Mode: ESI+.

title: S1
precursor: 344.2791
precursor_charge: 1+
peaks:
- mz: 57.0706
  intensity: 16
  label: "C4H9+"
- mz: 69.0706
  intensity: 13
  label: "C5H9+"
- mz: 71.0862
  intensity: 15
  label: "C5H11+"
- mz: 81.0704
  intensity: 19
  label: "C6H9+"
- mz: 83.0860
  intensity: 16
  label: "C6H11+"
- mz: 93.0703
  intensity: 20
  label: "C7H9+"
- mz: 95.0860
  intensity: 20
  label: "C7H11+"
- mz: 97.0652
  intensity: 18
  label: "C6H9O+"
- mz: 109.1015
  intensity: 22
  label: "C8H13+"
- mz: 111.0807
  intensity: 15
  label: "C7H11O+"
- mz: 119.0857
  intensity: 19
  label: "C9H11+"
- mz: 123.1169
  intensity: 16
  label: "C9H15+"
- mz: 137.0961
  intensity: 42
  label: "C9H13O+"
- mz: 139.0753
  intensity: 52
  label: "C8H11O2+"
- mz: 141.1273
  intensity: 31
  label: "C9H17O+"
- mz: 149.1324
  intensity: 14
  label: "C11H17+"
- mz: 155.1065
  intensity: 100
  label: "C9H15O2+"
- mz: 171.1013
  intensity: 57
  label: "C9H15O3+"
- mz: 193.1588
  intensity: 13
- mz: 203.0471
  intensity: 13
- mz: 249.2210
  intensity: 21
  label: "C17H29O+ (C2H9NO3 lost)"
- mz: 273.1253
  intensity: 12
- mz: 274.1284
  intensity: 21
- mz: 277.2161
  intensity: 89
  label: "C18H29O2+ (CH9NO2 lost)"
- mz: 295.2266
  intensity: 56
  label: "C18H31O3+ (CH7NO lost)"
- mz: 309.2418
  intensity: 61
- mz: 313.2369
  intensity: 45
  label: "C18H33O4+ (CH5N lost)"
- mz: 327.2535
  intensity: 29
  label: "C19H35O4+ (NH3 lost)"
-> Ion C19H38NO4+, likely [M+NH4]+ of C19H34O4; structure open. tR 639 s.

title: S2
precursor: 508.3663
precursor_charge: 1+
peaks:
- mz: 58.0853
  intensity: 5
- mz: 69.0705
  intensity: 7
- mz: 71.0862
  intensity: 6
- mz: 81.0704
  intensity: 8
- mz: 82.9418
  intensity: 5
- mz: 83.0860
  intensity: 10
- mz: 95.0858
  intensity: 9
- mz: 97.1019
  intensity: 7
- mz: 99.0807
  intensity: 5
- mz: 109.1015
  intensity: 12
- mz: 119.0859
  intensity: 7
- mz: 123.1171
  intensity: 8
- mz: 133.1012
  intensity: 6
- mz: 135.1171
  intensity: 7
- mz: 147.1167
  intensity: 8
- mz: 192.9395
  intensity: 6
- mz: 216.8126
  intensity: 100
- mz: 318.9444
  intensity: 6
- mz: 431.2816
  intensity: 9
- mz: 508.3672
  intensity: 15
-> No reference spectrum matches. Formula: undetermined. Low-mass fragments fit 147.1167 C11H15+, 135.1171 C10H15+, 133.1012 C10H13+, 123.1171 C9H15+, 119.0859 C9H11+, 109.1015 C8H13+, 95.0858 C7H11+, 83.0860 C6H11+, 81.0704 C6H9+. tR 678 s.

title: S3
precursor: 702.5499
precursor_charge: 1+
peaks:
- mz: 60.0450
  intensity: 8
  label: "C2H6NO+"
- mz: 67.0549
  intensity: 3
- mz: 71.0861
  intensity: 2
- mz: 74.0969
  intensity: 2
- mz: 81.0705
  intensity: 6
  label: "C6H9+"
- mz: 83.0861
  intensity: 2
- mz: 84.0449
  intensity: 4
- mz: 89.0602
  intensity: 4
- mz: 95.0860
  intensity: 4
  label: "C7H11+"
- mz: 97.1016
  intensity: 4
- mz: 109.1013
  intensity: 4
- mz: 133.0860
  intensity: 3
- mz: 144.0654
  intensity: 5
  label: "C6H10NO3+"
- mz: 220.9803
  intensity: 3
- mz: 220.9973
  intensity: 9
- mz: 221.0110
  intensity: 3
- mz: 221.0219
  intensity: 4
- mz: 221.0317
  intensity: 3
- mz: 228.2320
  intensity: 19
  label: "C14H30NO+"
- mz: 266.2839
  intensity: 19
  label: "C18H36N+"
- mz: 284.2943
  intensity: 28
  label: "C18H38NO+"
- mz: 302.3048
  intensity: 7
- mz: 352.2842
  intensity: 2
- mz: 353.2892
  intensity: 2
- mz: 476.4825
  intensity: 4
  label: "C32H62NO+"
- mz: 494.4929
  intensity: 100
  label: "C32H64NO2+"
- mz: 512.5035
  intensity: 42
  label: "C32H66NO3+"
- mz: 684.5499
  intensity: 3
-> Ion C39H76NO9+, likely [M+H]+ of C39H75NO9; structure open. Likely class: Sphingolipids. tR 684 s.

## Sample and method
Source given for the study: environmental samples
Study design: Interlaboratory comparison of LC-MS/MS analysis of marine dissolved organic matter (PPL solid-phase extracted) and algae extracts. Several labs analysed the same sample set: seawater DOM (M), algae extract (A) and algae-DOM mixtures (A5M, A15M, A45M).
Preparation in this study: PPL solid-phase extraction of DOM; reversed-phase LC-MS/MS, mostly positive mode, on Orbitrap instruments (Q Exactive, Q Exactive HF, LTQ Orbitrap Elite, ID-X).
Extract: PPL solid-phase extraction
Material: algae extract 15% in marine DOM
Method: laboratory 8
Data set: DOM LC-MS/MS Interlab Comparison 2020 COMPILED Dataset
